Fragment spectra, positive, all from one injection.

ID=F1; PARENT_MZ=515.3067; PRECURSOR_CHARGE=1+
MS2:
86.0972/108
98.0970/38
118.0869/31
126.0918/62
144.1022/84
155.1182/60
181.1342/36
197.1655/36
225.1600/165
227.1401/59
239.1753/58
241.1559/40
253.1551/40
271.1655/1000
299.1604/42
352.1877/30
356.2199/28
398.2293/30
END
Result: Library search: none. No confident formula. Fragments with one fitting formula: 155.1182 C8H15N2O+, 144.1022 C7H14NO2+, 126.0918 C7H12NO+, 86.0972 C5H12N+. tR 5.0 min.

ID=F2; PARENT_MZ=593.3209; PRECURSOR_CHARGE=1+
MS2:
126.0915/193 = C7H12NO+
155.1178/205 = C8H15N2O+
181.1335/180 = C10H17N2O+
182.0813/247 = C9H12NO3+
195.1495/570 = C11H19N2O+
209.1291/186 = C11H17N2O2+
223.1446/170 = C12H19N2O2+
225.1600/946 = C12H21N2O2+
239.1755/347 = C13H23N2O2+
241.1548/1000 = C12H21N2O3+
253.1550/310 = C13H21N2O3+
267.1704/395 = C14H23N2O3+
269.1498/424 = C13H21N2O4+
285.1813/389 = C14H25N2O4+
340.2232/585 = C17H30N3O4+
368.2185/317 = C18H30N3O5+
384.2501/309 = C19H34N3O5+
434.2302/193 = C22H32N3O6+
END
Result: Ion formula probably C29H45N4O9+. A better scan would help confirm this. (p = 0.54). tR 5.0 min.

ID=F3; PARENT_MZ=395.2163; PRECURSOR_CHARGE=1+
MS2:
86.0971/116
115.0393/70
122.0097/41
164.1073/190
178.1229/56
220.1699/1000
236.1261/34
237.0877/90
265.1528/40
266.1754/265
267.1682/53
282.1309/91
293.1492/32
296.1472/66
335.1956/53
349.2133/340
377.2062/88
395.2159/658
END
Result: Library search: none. Formula candidates: C20H31N2O6+ (79% of fragment height). Fragments with one fitting formula: 164.1073 C10H14NO+, 115.0393 C5H7O3+, 86.0971 C5H12N+. tR 5.1 min.

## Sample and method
Source: Alteromonas
Instrument: Q Exactive
Preparation in this study: Culture extracts, PPL solid-phase extraction, with or without acidification to pH 2; Q Exactive DDA-MS/MS, native ESI with or without post-column iron addition.
Extract: PPL SPE, acidified to pH 2
Medium: iron-supplemented medium
Genotype: wild type
Dataset: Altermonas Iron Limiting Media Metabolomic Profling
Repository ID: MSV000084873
